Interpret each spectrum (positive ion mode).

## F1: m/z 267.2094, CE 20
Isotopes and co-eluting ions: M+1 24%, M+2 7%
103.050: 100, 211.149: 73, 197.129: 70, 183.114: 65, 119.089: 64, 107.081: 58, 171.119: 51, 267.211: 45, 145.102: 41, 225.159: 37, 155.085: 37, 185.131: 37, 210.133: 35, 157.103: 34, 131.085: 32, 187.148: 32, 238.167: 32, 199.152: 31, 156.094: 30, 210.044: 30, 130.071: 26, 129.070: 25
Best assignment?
Ion formula probably C20H27+. This ion alone may not settle the call. Much of the strong signal is not assigned to this ion. Eluted at 26 s.

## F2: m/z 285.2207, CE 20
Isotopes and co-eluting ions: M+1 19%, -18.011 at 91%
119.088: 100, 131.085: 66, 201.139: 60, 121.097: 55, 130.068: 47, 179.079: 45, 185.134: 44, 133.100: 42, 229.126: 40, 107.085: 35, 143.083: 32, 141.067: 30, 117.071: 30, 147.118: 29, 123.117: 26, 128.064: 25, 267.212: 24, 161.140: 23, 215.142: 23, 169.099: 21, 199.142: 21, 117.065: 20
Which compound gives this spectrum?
Ion formula probably C20H29O+. Much of the strong signal is not assigned to this ion. Eluted at 28 s.

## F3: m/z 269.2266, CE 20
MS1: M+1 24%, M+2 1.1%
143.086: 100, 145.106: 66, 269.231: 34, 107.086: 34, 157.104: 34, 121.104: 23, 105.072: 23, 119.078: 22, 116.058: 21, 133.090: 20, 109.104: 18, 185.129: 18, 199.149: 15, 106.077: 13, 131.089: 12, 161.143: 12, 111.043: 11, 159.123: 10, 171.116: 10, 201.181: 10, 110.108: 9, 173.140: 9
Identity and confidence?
Ion formula probably C20H29+. This scan alone may not settle the call. Much of the strong signal is not assigned to this ion. Eluted at 59 s.

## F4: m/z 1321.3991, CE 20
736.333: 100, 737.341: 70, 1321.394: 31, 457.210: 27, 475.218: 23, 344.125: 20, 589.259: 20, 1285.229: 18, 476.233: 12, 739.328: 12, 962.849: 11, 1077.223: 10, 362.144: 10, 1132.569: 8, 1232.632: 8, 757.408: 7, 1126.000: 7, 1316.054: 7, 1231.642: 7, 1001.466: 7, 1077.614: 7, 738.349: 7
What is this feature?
Reads as multiply charged ion. This ion alone may not settle the call. (p = 0.90) The spectrum may be mixed. Eluted at 118 s.

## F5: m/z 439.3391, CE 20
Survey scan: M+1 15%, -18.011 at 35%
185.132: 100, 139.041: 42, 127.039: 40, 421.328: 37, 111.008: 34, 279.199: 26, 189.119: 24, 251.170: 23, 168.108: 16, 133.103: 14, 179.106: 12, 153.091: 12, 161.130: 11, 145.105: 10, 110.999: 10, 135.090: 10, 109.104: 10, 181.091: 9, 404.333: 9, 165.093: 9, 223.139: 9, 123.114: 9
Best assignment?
Losses from the precursor: H2O to 421.328. By mass alone: 127.039 C6H7O3+, 111.008 C5H3O3+. Eluted at 124 s.

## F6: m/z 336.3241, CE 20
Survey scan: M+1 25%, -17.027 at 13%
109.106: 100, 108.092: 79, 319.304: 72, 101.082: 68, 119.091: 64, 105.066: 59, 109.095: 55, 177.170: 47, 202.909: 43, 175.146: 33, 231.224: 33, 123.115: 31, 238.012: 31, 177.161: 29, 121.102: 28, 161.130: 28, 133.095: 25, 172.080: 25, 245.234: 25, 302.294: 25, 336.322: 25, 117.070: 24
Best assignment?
By mass alone: 121.102 C9H13+, 117.070 C9H9+, 101.082 C3H9N4+. Eluted at 125 s.

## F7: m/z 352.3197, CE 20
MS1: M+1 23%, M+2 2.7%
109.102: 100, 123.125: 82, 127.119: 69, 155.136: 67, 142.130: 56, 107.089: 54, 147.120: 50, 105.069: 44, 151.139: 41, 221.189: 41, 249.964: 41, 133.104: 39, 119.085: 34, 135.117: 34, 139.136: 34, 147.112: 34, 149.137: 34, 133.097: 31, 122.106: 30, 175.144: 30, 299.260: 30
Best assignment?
Ion formula probably C22H42NO2+. Much of the strong signal is not assigned to this ion. Eluted at 130 s.

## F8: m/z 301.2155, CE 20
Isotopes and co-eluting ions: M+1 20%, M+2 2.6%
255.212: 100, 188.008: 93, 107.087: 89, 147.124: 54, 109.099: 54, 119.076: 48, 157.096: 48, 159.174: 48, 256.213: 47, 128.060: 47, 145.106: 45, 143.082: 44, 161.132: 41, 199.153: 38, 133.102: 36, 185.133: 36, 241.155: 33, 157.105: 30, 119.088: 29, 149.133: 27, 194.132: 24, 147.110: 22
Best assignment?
Composition C20H29O2+; not identified further. Much of the strong signal is not assigned to this ion. Eluted at 133 s.

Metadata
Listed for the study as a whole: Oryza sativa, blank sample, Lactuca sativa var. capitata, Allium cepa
Mass spectrometer: Waters Xevo G2 Q-Tof
This injection: cultivar: Good smile; tissue: leaf, stem; organism: Helianthus annuus; growth med: soil (promix and vermiculite)
Data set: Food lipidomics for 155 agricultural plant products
